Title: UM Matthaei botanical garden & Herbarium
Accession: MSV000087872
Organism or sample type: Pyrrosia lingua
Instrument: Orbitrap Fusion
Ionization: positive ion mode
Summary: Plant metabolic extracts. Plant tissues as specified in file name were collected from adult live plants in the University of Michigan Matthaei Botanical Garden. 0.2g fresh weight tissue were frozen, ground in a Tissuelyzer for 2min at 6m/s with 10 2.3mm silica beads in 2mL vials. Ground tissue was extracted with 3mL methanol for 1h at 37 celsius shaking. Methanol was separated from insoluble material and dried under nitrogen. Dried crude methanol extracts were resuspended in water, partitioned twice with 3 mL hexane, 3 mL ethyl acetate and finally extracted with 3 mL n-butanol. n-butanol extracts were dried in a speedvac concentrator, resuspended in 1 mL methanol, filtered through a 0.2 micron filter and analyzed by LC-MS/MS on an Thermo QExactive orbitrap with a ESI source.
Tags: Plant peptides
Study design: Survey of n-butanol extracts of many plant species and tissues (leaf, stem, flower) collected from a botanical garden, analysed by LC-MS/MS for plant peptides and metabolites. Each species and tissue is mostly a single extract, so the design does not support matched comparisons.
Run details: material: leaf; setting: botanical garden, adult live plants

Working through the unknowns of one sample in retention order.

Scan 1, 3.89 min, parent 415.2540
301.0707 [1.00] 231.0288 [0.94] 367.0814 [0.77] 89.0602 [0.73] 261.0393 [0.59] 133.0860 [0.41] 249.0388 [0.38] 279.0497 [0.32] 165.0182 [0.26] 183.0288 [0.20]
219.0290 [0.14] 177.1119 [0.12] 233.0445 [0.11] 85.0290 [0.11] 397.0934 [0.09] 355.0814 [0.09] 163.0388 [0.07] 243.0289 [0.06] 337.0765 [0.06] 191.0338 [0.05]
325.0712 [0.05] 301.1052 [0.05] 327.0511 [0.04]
The ion is C18H39O10+. This scan alone may not settle the call. Some main peaks are unassigned, so the spectrum may be mixed.

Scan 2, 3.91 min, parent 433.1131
355.0812 [1.00][C19H15O7+ (loss of C2H6O3)] 219.0289 [0.91][C11H7O5+] 301.0707 [0.83][C16H13O6+ (loss of C5H8O4)] 261.0394 [0.52][C13H9O6+ (loss of C8H12O4)] 313.0706 [0.49][C17H13O6+ (loss of C4H8O4)] 367.0813 [0.47][C20H15O7+ (loss of CH6O3)] 231.0288 [0.24][C12H7O5+] 397.0916 [0.19][C21H17O8+ (loss of 2 H2O)] 379.0812 [0.19][C21H15O7+ (loss of 3 H2O)] 415.1023 [0.18][C21H19O9+ (loss of H2O)]
279.0500 [0.17][C13H11O7+ (loss of C8H10O3)] 165.0182 [0.12][C8H5O4+] 163.0390 [0.11][C9H7O3+] 249.0394 [0.09][C12H9O6+ (loss of C9H12O4)] 297.0606 [0.08][C13H13O8+ (loss of C8H8O2)] 243.0289 [0.07][C13H7O5+ (loss of C8H14O5)] 191.0341 [0.06][C10H7O4+] 177.0183 [0.06][C9H5O4+] 183.0291 [0.06][C8H7O5+] 433.1127 [0.05][C21H21O10+ precursor]
385.0926 [0.05][C20H17O8+ (loss of CH4O2)] 289.0703 [0.04][C15H13O6+ (loss of C6H8O4)] 85.0291 [0.04][C4H5O2+]
Likely O=C1CC(c2ccc(O)c(O)c2)Oc2cc(O)c(C3OC(CO)C(O)C(O)C3O)c(O)c21 or a close isomer (C21H22O11, [M+H-H2O]+).
Chance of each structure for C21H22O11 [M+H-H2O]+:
  O=C1CC(c2ccc(O)c(O)c2)Oc2cc(O)c(C3OC(CO)C(O)C(O)C3O)c(O)c21: 12%
  O=C1CC(c2cc(O)cc(O)c2)Oc2cc(O)c(C3OC(CO)C(O)C(O)C3O)c(O)c21 (in silico): 5%
  other: 83%

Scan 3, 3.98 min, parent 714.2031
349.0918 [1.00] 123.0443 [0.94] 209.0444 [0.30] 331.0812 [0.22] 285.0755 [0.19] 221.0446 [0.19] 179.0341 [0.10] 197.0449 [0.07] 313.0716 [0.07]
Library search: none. Ranked ion formulas (unconfirmed): C34H36NO16+ (96% of fragment height). If right, neutral C34H32O16, [M+NH4]+. Under C34H36NO16+: fragment formulas: 349.0918 C17H17O8+, 331.0812 C17H15O7+, 313.0716 C17H13O6+, 285.0755 C16H13O5+, 221.0446 C11H9O5+, 209.0444 C10H9O5+, 197.0449 C9H9O5+, 179.0341 C9H7O4+, 123.0443 C7H7O2+.

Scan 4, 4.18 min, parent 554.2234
339.1227 [1.00] 137.0597 [0.67][C8H9O2+] 233.0808 [0.63][C13H13O4+] 321.1124 [0.58] 215.0701 [0.40][C13H11O3+] 207.0650 [0.25][C11H11O4+] 163.0756 [0.21][C10H11O2+] 151.0392 [0.10][C8H7O3+] 357.1327 [0.08][C20H21O6+ (loss of C6H15NO6)] 297.1100 [0.06]
187.0752 [0.05][C12H11O2+] 375.1448 [0.05][C20H23O7+ (loss of C6H13NO5)] 312.2648 [0.05] 536.0101 [0.04] 497.7444 [0.04]
C26H36NO12+; most likely C26H32O12 as [M+NH4]+. No structure assigned.

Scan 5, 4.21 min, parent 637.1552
127.0391 [1.00][C6H7O3+] 123.0443 [0.74][C7H7O2+] 163.0389 [0.37][C9H7O3+] 271.0602 [0.35][C15H11O5+] 247.0597 [0.17][C13H11O5+] 289.0711 [0.17][C15H13O6+ (*C1c2c(O)cc(O)cc2OC(c2ccc(O)c(O)c2)C1O)] 349.0920 [0.17][C17H17O8+ (*c1c(O)cc(O)c2c1OC(c1ccc(O)c(O)c1)C(O)C2CC(=O)O)] 467.0968 [0.17][C24H19O10+ (loss of C8H10O4)] 449.0865 [0.16][C24H17O9+ (loss of C8H12O5)] 209.0444 [0.15][C10H9O5+]
327.0492 [0.11] 285.0757 [0.10][C16H13O5+] 221.0445 [0.09][C11H9O5+] 135.0441 [0.09][C8H7O2+] 331.0810 [0.08][C17H15O7+] 179.0336 [0.08][C9H7O4+] 297.0753 [0.06][C17H13O5+] 315.0500 [0.05][C16H11O7+] 447.1307 [0.05][C22H23O10+ (loss of C10H6O4)] 191.0338 [0.04][C10H7O4+]
139.0388 [0.04][C7H7O3+] 167.0337 [0.04][C8H7O4+] 485.1084 [0.04][C24H21O11+ (loss of C8H8O3)] 345.0623 [0.04][C17H13O8+] 297.0402 [0.04][C16H9O6+]
[M+H]+ of C32H28O14, probably O=C(O)CC1c2c(O)cc(O)c(C3c4c(O)cc(O)cc4OC(c4ccc(O)c(O)c4)C3O)c2OC(c2ccc(O)c(O)c2)C1O.
Chance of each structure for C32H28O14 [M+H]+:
  O=C(O)CC1c2c(O)cc(O)c(C3c4c(O)cc(O)cc4OC(c4ccc(O)c(O)c4)C3O)c2OC(c2ccc(O)c(O)c2)C1O: 73%
  other: 27%

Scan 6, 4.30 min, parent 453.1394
123.0443 [1.00][C7H7O2+] 165.0547 [0.72][C9H9O3+] 193.0497 [0.27][C10H9O4+] 369.0970 [0.26][C20H17O7+ (loss of CH8O4)] 357.0966 [0.20][C19H17O7+ (loss of C2H8O4)] 235.0602 [0.20][C12H11O5+] 205.0496 [0.17][C11H9O4+] 151.0393 [0.17][C8H7O3+] 303.0860 [0.15][C16H15O6+ (loss of C5H10O5)] 315.0864 [0.14][C17H15O6+ (loss of C4H10O5)]
381.0966 [0.13][C21H17O7+ (loss of H8O4)] 169.0498 [0.11][C8H9O4+] 333.0957 [0.11] 211.0598 [0.11][C10H11O5+] 139.0392 [0.07][C7H7O3+] 297.0757 [0.07] 399.1080 [0.06][C21H19O8+ (loss of 3 H2O)] 291.0865 [0.06][C15H15O6+ (loss of C6H10O5)] 259.0604 [0.04][C14H11O5+ (loss of C7H14O6)]
Likely Aspalathin, O=C(CCc1ccc(O)c(O)c1)c1c(O)cc(O)c(C2OC(CO)C(O)C(O)C2O)c1O or a close isomer (C21H24O11, [M+H]+).
Chance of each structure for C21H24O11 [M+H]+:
  Aspalathin, O=C(CCc1ccc(O)c(O)c1)c1c(O)cc(O)c(C2OC(CO)C(O)C(O)C2O)c1O: 22%
  other: 78%

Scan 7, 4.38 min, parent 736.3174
397.1651 [1.00][C23H25O6+] 367.1542 [0.37][C22H23O5+] 137.0598 [0.15][C8H9O2+] 379.1534 [0.15][C23H23O5+] 219.1019 [0.14][C13H15O3+] 273.1116 [0.10][C16H17O4+] 337.1195 [0.07] 131.0495 [0.06][C9H7O+] 354.1464 [0.06] 151.0382 [0.05]
243.1014 [0.05][C15H15O3+] 341.1400 [0.05][C20H21O5+] 163.0747 [0.05][C10H11O2+] 276.0244 [0.05] 263.1624 [0.05] 71.9340 [0.04]
Tentative composition C36H50NO15+. This scan alone may not settle the call.

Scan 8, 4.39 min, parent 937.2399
451.1024 [1.00] 163.0388 [0.34][C9H7O3+] 287.0545 [0.20][C15H11O6+] 433.0914 [0.11] 337.1346 [0.06]
Tentative composition C40H50KO23+. Another ion of the same compound would help confirm this.
